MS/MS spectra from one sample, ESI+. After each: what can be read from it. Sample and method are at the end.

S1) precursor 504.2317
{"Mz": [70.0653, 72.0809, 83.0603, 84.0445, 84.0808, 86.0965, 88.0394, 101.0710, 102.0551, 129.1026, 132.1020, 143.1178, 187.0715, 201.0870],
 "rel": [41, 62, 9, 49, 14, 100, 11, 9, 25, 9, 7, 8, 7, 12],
 "label": ["C4H8N+", "C4H10N+", "C4H7N2+", "C4H6NO+", "C5H10N+", "C5H12N+", "C3H6NO2+", "C4H9N2O+", "C4H8NO2+", "C6H13N2O+", "C6H14NO2+", "C7H15N2O+", "C7H11N2O4+", "C8H13N2O4+"]}
Call: Ion C20H34N5O10+, likely [M+H]+ of C20H33N5O10; structure open. RT = 1.8 min

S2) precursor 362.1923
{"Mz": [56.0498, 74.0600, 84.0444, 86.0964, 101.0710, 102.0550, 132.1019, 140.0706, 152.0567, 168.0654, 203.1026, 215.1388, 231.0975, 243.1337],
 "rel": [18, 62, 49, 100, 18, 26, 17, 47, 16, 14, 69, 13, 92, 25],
 "label": ["C3H6N+", "C3H8NO+", "C4H6NO+", "C5H12N+", "C4H9N2O+", "C4H8NO2+", "C6H14NO2+", "C7H10NO2+", "", "C8H10NO3+", "C8H15N2O4+", "C10H19N2O3+", "C9H15N2O5+", "C11H19N2O4+"]}
Call: [M+H]+ of C15H27N3O7; a weak lead is Thr-Glu-Ile, CCC(C)C(NC(=O)C(CCC(=O)O)NC(=O)C(N)C(C)O)C(=O)O or something close to it. RT = 1.6 min.
Possible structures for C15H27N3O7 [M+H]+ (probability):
- Thr-Glu-Leu, CC(C)CC(NC(=O)C(CCC(=O)O)NC(=O)C(N)C(C)O)C(=O)O (25%)
- Thr-Glu-Ile, CCC(C)C(NC(=O)C(CCC(=O)O)NC(=O)C(N)C(C)O)C(=O)O (9%)
- not listed (66%)

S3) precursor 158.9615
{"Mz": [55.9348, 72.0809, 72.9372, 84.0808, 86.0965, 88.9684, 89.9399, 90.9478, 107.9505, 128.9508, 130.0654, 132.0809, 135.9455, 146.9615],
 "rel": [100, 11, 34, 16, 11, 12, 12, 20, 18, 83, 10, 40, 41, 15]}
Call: Probably not a sample metabolite as such: iron adduct ion, FeC3H5NO3+. RT = 1.9 min

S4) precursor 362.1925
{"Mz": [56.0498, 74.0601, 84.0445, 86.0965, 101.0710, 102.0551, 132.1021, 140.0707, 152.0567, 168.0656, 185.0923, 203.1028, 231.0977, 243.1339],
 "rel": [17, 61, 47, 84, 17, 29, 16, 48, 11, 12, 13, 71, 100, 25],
 "label": ["C3H6N+", "C3H8NO+", "C4H6NO+", "C5H12N+", "C4H9N2O+", "C4H8NO2+", "C6H14NO2+", "C7H10NO2+", "", "C8H10NO3+", "C8H13N2O3+", "C8H15N2O4+", "C9H15N2O5+", "C11H19N2O4+"]}
Call: [M+H]+ of C15H27N3O7; a weak lead is Thr-Glu-Ile, CCC(C)C(NC(=O)C(CCC(=O)O)NC(=O)C(N)C(C)O)C(=O)O or something close to it. Class: Polypeptides. RT = 1.8 min.
Possible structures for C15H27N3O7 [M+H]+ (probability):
- Thr-Glu-Leu, CC(C)CC(NC(=O)C(CCC(=O)O)NC(=O)C(N)C(C)O)C(=O)O (25%)
- Thr-Glu-Ile, CCC(C)C(NC(=O)C(CCC(=O)O)NC(=O)C(N)C(C)O)C(=O)O (9%)
- not listed (66%)

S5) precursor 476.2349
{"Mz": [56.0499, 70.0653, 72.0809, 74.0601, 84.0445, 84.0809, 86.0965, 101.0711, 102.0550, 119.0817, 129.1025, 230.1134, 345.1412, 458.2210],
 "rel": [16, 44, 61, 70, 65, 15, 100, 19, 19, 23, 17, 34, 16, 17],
 "label": ["C3H6N+", "C4H8N+", "C4H10N+", "C3H8NO+", "C4H6NO+", "C5H10N+", "C5H12N+", "C4H9N2O+", "C4H8NO2+", "C4H11N2O2+", "C6H13N2O+", "C9H16N3O4+", "C13H21N4O7+", ""]}
Call: Ion C19H34N5O9+, likely [M+H]+ of C19H33N5O9; structure open. RT = 1.9 min

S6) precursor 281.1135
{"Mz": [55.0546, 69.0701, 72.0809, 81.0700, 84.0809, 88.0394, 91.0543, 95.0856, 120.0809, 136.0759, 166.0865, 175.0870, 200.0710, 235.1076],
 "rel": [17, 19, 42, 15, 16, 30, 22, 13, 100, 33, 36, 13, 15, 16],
 "label": ["C4H7+", "C5H9+", "C4H10N+", "C6H9+", "C5H10N+", "C3H6NO2+", "C7H7+", "C7H11+", "C8H10N+", "C8H10NO+", "C9H12NO2+", "C10H11N2O+", "C12H10NO2+", "C12H15N2O3+"]}
Call: [M+H]+ of C13H16N2O5; a weak lead is Asp-Phe, NC(CC(=O)O)C(=O)NC(Cc1ccccc1)C(=O)O or something close to it. RT = 1.8 min.
Possible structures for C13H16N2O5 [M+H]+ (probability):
- Asp-Phe, NC(CC(=O)O)C(=O)NC(Cc1ccccc1)C(=O)O (70%)
- beta-aspartyl-phenylalanine, NC(CC(=O)NC(Cc1ccccc1)C(=O)O)C(=O)O (9%)
- not listed (21%)

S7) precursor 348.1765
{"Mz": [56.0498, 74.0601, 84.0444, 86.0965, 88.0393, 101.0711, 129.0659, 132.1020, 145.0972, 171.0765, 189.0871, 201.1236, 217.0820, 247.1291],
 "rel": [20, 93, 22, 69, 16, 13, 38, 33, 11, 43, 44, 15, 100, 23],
 "label": ["C3H6N+", "C3H8NO+", "C4H6NO+", "C5H12N+", "C3H6NO2+", "C4H9N2O+", "C5H9N2O2+", "C6H14NO2+", "C6H13N2O2+", "C7H11N2O3+", "C7H13N2O4+", "C9H17N2O3+", "C8H13N2O5+", "C10H19N2O5+"]}
Call: [M+H]+ of C14H25N3O7; a weak lead is Thr-Asp-Ile, CCC(C)C(NC(=O)C(CC(=O)O)NC(=O)C(N)C(C)O)C(=O)O or something close to it. RT = 1.7 min.
Possible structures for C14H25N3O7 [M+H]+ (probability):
- Thr-Asp-Ile, CCC(C)C(NC(=O)C(CC(=O)O)NC(=O)C(N)C(C)O)C(=O)O (29%)
- Thr-Asp-Leu, CC(C)CC(NC(=O)C(CC(=O)O)NC(=O)C(N)C(C)O)C(=O)O (10%)
- not listed (61%)

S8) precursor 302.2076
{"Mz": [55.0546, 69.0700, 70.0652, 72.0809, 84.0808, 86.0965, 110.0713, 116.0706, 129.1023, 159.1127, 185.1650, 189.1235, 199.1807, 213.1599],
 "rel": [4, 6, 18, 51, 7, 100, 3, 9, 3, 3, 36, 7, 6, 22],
 "label": ["", "C5H9+", "C4H8N+", "C4H10N+", "C5H10N+", "C5H12N+", "", "C5H10NO2+", "", "", "C10H21N2O+", "C8H17N2O3+", "C11H23N2O+", "C11H21N2O2+"]}
Call: [M+H]+ of C14H27N3O4; a weak lead is Ile-Val-Ala, CCC(C)C(N)C(=O)NC(C(=O)NC(C)C(=O)O)C(C)C or something close to it. Class: Polypeptides. RT = 1.8 min.
Possible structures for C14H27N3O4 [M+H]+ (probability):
- Ile-Val-Ala, CCC(C)C(N)C(=O)NC(C(=O)NC(C)C(=O)O)C(C)C (24%)
- Val-Ile-Ala, CCC(C)C(NC(=O)C(N)C(C)C)C(=O)NC(C)C(=O)O (4%)
- Leu-Val-Ala, CC(C)CC(N)C(=O)NC(C(=O)NC(C)C(=O)O)C(C)C (3%)
- not listed (69%)

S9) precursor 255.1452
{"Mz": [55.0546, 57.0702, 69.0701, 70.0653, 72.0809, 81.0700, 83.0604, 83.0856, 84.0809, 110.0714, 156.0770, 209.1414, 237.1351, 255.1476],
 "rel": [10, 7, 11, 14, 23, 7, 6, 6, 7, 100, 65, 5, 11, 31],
 "label": ["C4H7+", "C4H9+", "C5H9+", "C4H8N+", "C4H10N+", "C6H9+", "C4H7N2+", "C6H11+", "C5H10N+", "C5H8N3+", "C6H10N3O2+", "", "C11H17N4O2+", "precursor"]}
Call: Likely valylhistidine, CC(C)C(N)C(=O)NC(Cc1cnc[nH]1)C(=O)O or a close isomer (C11H18N4O3, [M+H]+). RT = 1.7 min.
Possible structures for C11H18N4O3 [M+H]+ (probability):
- valylhistidine, CC(C)C(N)C(=O)NC(Cc1cnc[nH]1)C(=O)O (70%)
- not listed (30%)

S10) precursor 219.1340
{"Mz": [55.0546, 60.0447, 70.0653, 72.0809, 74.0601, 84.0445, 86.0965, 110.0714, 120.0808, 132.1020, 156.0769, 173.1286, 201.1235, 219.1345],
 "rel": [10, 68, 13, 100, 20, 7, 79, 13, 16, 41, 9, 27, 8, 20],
 "label": ["C4H7+", "C2H6NO+", "C4H8N+", "C4H10N+", "C3H8NO+", "C4H6NO+", "C5H12N+", "", "C8H10N+", "C6H14NO2+", "", "C8H17N2O2+", "C9H17N2O3+", "precursor"]}
Call: Ion C9H19N2O4+, likely [M+H]+ of C9H18N2O4; structure open. RT = 1.6 min.
Possible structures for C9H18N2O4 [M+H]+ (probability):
- Serylleucine, CC(C)CC(NC(=O)C(N)CO)C(=O)O (30%)
- Ser-Ile, CCC(C)C(NC(=O)C(N)CO)C(=O)O (13%)
- not listed (57%)

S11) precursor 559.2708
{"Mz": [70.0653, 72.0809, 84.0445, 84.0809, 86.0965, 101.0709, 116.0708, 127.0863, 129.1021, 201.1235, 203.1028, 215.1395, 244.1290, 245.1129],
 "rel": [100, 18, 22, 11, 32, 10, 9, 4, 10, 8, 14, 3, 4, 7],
 "label": ["C4H8N+", "C4H10N+", "C4H6NO+", "C5H10N+", "C5H12N+", "C4H9N2O+", "C5H10NO2+", "", "C6H13N2O+", "C9H17N2O3+", "C8H15N2O4+", "", "", "C10H17N2O5+"]}
Call: Best ion formula, uncertain: C23H39N6O10+. RT = 1.8 min

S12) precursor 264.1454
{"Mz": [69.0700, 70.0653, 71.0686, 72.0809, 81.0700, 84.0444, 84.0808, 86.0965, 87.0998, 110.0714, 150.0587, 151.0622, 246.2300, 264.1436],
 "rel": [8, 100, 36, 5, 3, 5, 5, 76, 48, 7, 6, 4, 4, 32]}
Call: Fragments with one fitting formula: 110.0714 C5H8N3+, 86.0965 C5H12N+, 84.0444 C4H6NO+, 72.0809 C4H10N+, 70.0653 C4H8N+, 69.0700 C5H9+. No formula scored well. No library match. RT = 1.7 min

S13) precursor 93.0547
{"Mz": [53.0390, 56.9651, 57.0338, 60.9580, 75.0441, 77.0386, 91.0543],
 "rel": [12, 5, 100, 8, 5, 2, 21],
 "label": ["", "", "C3H5O+", "", "C3H7O2+", "", ""]}
Call: [M+H]+ of C3H8O3, probably Glycerol, OCC(O)CO. Class: Organooxygen compounds. RT = 1.7 min.
Possible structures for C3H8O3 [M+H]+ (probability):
- Glycerol, OCC(O)CO (76%)
- not listed (24%)

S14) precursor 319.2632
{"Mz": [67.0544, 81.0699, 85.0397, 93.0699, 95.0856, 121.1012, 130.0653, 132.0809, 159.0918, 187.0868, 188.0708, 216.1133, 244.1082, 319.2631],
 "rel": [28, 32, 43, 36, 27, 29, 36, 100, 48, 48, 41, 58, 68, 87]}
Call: Fragments with one fitting formula: 121.1012 C9H13+, 95.0856 C7H11+, 93.0699 C7H9+, 85.0397 C3H5N2O+, 81.0699 C6H9+, 67.0544 C5H7+. No formula scored well. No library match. RT = 1.9 min

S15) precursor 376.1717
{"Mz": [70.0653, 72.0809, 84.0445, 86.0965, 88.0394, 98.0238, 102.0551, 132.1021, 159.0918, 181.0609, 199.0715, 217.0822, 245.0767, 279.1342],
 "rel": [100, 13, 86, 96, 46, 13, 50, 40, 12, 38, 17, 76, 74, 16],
 "label": ["C4H8N+", "C4H10N+", "C4H6NO+", "C5H12N+", "C3H6NO2+", "C4H4NO2+", "C4H8NO2+", "C6H14NO2+", "C10H11N2+", "C8H9N2O3+", "C8H11N2O4+", "C8H13N2O5+", "C9H13N2O6+", "C14H19N2O4+"]}
Call: Ion C15H26N3O8+, likely [M+H]+ of C15H25N3O8; structure open. Class: Polypeptides. RT = 1.8 min.
Possible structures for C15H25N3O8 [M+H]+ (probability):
- Asp-Glu-Ile, CCC(C)C(NC(=O)C(CCC(=O)O)NC(=O)C(N)CC(=O)O)C(=O)O (12%)
- Asp-Glu-Leu, CC(C)CC(NC(=O)C(CCC(=O)O)NC(=O)C(N)CC(=O)O)C(=O)O (10%)
- Glu-Asp-Leu, CC(C)CC(NC(=O)C(CC(=O)O)NC(=O)C(N)CCC(=O)O)C(=O)O (3%)
- not listed (75%)

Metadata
Sample origin: Mus musculus
Mass spectrometer: Q Exactive
Method: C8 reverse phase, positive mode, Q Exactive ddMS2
Time: 89 days post infection
Treatment: Trypanosoma cruzi infection
Material: small intestine contents
Title: Mice GIMap Small-Intestine Positive
